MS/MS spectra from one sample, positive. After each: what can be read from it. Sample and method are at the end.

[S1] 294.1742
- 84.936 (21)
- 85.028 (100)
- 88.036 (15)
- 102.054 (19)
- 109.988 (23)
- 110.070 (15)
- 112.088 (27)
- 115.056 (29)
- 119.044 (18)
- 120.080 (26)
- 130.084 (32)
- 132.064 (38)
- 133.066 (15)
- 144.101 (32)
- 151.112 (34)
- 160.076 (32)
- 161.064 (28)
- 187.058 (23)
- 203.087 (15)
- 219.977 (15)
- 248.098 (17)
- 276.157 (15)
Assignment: Low-mass fragments fit 102.054 C4H8NO2+, 85.028 C4H5O2+.

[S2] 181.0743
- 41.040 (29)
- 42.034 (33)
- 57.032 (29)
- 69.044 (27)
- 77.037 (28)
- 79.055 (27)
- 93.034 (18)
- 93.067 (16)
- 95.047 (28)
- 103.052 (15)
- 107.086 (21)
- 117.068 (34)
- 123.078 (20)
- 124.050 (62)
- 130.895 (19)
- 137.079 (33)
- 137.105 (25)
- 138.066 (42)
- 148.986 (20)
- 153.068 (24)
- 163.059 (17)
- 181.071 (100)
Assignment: Low-mass fragments fit 107.086 C8H11+, 79.055 C6H7+, 57.032 C3H5O+, 42.034 C2H4N+, 41.040 C3H5+.

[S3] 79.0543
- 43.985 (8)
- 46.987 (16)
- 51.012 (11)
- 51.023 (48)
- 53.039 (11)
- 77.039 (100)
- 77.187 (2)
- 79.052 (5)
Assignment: Ion formula probably C6H7+.

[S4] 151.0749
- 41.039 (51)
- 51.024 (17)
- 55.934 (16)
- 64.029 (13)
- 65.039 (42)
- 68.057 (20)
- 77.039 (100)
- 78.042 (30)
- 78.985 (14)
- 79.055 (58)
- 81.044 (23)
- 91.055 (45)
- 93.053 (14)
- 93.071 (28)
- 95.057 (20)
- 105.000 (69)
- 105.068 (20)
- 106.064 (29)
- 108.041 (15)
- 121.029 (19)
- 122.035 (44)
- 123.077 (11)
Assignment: C9H11O2+; most likely C9H10O2 as [M+H]+. No structure assigned.

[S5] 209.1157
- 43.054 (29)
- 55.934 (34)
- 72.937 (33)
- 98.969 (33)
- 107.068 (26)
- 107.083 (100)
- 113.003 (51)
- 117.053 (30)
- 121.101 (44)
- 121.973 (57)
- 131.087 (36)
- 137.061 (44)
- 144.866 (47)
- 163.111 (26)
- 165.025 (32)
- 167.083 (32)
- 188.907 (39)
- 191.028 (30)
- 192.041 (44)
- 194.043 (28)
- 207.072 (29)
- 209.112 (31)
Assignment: Ion formula probably C12H17O3+. The call may need more than this one scan. Much of the strong signal is not assigned to this ion.

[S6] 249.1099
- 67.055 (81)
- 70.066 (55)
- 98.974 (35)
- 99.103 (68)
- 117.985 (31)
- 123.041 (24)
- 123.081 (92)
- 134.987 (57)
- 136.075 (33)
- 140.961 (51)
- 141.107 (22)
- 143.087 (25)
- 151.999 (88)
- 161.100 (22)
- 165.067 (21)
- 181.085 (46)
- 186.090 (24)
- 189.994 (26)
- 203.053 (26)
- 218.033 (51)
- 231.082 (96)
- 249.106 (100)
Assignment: Low-mass fragments fit 123.081 C8H11O+, 67.055 C5H7+.

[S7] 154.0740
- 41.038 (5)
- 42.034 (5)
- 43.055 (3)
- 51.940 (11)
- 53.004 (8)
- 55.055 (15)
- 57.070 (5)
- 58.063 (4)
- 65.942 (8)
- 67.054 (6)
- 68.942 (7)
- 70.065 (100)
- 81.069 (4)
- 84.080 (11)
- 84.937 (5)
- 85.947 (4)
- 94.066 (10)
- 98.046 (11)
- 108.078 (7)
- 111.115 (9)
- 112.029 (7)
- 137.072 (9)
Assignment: Low-mass fragments fit 94.066 C6H8N+, 84.080 C5H10N+.

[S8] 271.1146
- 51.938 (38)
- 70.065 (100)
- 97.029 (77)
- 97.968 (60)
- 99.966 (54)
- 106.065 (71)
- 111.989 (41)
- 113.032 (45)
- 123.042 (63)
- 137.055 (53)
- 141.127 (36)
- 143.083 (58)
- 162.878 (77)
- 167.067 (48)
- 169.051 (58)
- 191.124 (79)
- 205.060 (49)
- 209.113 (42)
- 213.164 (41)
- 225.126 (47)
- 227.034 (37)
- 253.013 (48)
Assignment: Low-mass fragments fit 106.065 C7H8N+, 70.065 C4H8N+.

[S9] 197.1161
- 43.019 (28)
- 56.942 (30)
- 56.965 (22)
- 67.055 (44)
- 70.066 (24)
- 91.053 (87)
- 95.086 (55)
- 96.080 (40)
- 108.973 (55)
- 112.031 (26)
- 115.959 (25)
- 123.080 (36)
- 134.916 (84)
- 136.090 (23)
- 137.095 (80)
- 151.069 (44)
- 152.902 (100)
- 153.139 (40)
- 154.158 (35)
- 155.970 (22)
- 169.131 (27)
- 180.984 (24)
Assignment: Mass differences fit C2H4O2 to 137.095. Low-mass fragments fit 95.086 C7H11+, 67.055 C5H7+, 43.019 C2H3O+.

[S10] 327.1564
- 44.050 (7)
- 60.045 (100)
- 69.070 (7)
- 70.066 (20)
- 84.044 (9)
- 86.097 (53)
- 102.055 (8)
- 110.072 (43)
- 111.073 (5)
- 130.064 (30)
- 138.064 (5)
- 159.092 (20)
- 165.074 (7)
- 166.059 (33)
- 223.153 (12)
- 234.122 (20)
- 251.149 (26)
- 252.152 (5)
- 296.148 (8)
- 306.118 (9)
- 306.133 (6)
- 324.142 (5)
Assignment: Low-mass fragments fit 102.055 C4H8NO2+, 86.097 C5H12N+, 84.044 C4H6NO+, 70.066 C4H8N+, 69.070 C5H9+, 60.045 C2H6NO+, 44.050 C2H6N+.

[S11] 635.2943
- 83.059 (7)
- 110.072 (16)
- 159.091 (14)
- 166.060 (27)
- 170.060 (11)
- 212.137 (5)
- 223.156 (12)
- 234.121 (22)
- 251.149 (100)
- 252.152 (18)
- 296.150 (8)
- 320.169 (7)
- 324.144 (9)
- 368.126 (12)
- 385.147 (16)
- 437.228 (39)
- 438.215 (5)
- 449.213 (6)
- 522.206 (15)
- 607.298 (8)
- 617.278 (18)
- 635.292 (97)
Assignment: Ion formula probably C31H39N8O7+. Estimated probability 0.67.
Fragment ions: m/z 83.059 C4H7N2+ | m/z 159.091 C10H11N2+ | m/z 166.060 C7H8N3O2+ | m/z 170.060 C11H8NO+ | m/z 212.137 C5H18N5O4+ | m/z 449.213 C20H29N6O6+ | m/z 522.206 C25H28N7O6+ | m/z 607.298 C30H39N8O6+ (loss of CO) | m/z 617.278 C31H37N8O6+ (loss of H2O) | m/z 635.292 precursor

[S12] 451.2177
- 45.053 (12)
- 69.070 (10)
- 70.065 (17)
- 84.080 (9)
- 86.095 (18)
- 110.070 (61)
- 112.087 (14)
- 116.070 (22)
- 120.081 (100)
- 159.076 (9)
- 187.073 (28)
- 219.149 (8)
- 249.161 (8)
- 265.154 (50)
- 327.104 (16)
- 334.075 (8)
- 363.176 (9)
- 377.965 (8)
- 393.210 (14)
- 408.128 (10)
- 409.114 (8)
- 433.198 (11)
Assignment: Low-mass fragments fit 159.076 C6H11N2O3+, 120.081 C8H10N+, 116.070 C5H10NO2+, 86.095 C5H12N+, 84.080 C5H10N+, 70.065 C4H8N+, 69.070 C5H9+.

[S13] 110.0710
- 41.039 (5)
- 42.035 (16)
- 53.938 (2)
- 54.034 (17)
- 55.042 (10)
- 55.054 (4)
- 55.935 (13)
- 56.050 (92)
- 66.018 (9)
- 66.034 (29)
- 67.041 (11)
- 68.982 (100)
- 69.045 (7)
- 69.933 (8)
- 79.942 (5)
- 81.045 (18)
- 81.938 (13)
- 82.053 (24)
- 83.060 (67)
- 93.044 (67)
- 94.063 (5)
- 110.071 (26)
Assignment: C5H8N3+; most likely C5H7N3 as [M+H]+. No structure assigned. Estimated probability 0.95.
Fragment ions: m/z 41.039 C3H5+ (loss of C2H3N3) | m/z 42.035 C2H4N+ (loss of C3H4N2) | m/z 54.034 C3H4N+ (loss of C2H4N2) | m/z 56.050 C3H6N+ (loss of C2H2N2) | m/z 66.034 C4H4N+ (loss of CH4N2) | m/z 69.045 C3H5N2+ (loss of C2H3N) | m/z 81.045 C4H5N2+ (loss of CH3N) | m/z 83.060 C4H7N2+ (loss of HCN) | m/z 93.044 C5H5N2+ (loss of NH3) | m/z 110.071 precursor
Ranked candidates for C5H7N3 [M+H]+: 2-(1H-imidazol-5-yl)ethenamine, NC=Cc1cnc[nH]1 13% | 3,4-diaminopyridine, N=c1cc[nH]cc1N 5% | other 82%

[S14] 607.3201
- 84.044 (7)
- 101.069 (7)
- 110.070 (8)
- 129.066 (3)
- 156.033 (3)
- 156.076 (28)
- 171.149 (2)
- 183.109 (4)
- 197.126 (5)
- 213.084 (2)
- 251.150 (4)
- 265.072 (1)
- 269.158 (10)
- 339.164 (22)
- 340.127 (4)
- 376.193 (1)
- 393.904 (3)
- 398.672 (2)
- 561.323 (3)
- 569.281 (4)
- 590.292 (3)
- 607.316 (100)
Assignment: Ion formula probably C27H43N8O8+. Estimated probability 0.57.
Fragment ions: m/z 84.044 C4H6NO+ | m/z 110.070 C5H8N3+ | m/z 129.066 C5H9N2O2+ | m/z 156.076 C6H10N3O2+ | m/z 171.149 C9H19N2O+ | m/z 251.150 C12H19N4O2+ | m/z 590.292 C27H40N7O8+ (loss of NH3) | m/z 607.316 precursor

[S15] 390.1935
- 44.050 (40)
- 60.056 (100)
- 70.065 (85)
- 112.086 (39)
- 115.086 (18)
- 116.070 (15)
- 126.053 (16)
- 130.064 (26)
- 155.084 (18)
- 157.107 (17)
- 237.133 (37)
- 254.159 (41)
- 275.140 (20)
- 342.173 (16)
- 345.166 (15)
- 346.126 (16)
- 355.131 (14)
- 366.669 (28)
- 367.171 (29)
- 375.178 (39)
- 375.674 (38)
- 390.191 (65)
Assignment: Low-mass fragments fit 116.070 C5H10NO2+, 115.086 C5H11N2O+, 70.065 C4H8N+, 44.050 C2H6N+.

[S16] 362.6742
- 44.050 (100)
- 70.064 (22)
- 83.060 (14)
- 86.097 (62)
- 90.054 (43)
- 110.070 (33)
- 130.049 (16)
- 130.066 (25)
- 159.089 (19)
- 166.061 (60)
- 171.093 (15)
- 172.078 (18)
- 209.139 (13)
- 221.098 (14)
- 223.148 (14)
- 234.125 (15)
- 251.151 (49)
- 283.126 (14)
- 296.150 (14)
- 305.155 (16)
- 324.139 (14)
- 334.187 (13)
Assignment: Low-mass fragments fit 90.054 C3H8NO2+, 86.097 C5H12N+, 83.060 C4H7N2+, 70.064 C4H8N+, 44.050 C2H6N+.

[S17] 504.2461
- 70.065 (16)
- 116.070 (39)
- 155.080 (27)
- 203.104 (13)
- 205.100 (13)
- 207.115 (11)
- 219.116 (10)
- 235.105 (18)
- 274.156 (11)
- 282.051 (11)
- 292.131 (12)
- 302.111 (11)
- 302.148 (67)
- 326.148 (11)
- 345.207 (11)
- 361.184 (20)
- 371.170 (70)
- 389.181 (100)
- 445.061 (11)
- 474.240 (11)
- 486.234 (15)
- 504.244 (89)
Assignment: Ion formula probably C24H34N5O7+. Estimated probability 0.55.
Fragment ions: m/z 70.065 C4H8N+ | m/z 116.070 C5H10NO2+ | m/z 203.104 C8H15N2O4+ | m/z 205.100 C16H13+ | m/z 207.115 C16H15+ | m/z 219.116 C17H15+ | m/z 292.131 C19H18NO2+ | m/z 302.148 C16H20N3O3+ | m/z 371.170 C19H23N4O4+ | m/z 389.181 C19H25N4O5+ | m/z 486.234 C24H32N5O6+ (loss of H2O) | m/z 504.244 precursor
Ranked candidates for C24H33N5O7 [M+H]+: O=C(CNC(=O)C1CCCN1)NC(Cc1ccccc1)C(=O)NC(CO)C(=O)N1CCCC1C(=O)O 15% | other 85%

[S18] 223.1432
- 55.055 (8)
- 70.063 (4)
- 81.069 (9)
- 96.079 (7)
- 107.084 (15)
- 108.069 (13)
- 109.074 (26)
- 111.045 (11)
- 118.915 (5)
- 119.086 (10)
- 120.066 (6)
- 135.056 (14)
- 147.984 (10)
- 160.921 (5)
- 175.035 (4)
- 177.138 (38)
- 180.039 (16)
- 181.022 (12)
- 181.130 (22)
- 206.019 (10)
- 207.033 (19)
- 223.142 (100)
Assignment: Ion formula probably C12H19N2O2+.

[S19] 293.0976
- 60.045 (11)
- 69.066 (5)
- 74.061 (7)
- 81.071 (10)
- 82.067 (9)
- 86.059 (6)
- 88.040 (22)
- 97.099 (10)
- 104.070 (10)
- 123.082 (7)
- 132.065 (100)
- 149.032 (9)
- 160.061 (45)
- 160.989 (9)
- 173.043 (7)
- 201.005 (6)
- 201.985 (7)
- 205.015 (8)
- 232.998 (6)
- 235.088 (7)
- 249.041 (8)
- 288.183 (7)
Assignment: [M+H]+ of C10H16N2O8; best candidate, uncertain: EDTA, O=C(O)CN(CCN(CC(=O)O)CC(=O)O)CC(=O)O. Likely class: Carboxylic acids and derivatives. Estimated probability 0.62.
Fragment ions: m/z 60.045 C2H6NO+ | m/z 74.061 C3H8NO+ | m/z 86.059 C4H8NO+ | m/z 88.040 C3H6NO2+ | m/z 104.070 C4H10NO2+ | m/z 132.065 C5H10NO3+ | m/z 160.061 C6H10NO4+ | m/z 173.043 C7H9O5+
Ranked candidates for C10H16N2O8 [M+H]+: EDTA, O=C(O)CN(CCN(CC(=O)O)CC(=O)O)CC(=O)O 62% | other 38%

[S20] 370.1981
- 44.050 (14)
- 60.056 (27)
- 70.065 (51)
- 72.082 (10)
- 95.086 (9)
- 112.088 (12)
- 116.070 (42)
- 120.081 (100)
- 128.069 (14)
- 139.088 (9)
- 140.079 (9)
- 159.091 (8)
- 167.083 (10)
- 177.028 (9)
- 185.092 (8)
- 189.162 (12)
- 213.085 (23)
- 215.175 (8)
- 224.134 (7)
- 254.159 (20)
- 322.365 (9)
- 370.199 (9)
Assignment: Low-mass fragments fit 120.081 C8H10N+, 116.070 C5H10NO2+, 95.086 C7H11+, 72.082 C4H10N+, 70.065 C4H8N+, 44.050 C2H6N+.

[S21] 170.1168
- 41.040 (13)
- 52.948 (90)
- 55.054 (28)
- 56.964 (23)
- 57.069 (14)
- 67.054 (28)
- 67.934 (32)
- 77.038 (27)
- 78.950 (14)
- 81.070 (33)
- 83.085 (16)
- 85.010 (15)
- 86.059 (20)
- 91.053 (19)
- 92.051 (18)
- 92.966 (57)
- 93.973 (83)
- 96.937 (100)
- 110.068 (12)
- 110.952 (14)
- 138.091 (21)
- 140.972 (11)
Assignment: Ion formula probably C9H16NO2+. Much of the strong signal is not assigned to this ion.

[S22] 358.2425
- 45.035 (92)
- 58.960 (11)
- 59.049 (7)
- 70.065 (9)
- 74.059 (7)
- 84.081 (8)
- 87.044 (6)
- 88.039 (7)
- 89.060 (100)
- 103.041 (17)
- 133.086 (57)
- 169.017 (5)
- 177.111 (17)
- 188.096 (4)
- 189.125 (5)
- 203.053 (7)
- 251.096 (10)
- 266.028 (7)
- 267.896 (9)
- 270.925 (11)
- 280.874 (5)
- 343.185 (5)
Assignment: Low-mass fragments fit 89.060 C4H9O2+, 88.039 C3H6NO2+, 87.044 C4H7O2+, 84.081 C5H10N+, 74.059 C3H8NO+, 70.065 C4H8N+, 59.049 C3H7O+, 45.035 C2H5O+.

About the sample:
Source: Homo sapiens
Acquired on: 6545 Q-TOF LC/MS
Study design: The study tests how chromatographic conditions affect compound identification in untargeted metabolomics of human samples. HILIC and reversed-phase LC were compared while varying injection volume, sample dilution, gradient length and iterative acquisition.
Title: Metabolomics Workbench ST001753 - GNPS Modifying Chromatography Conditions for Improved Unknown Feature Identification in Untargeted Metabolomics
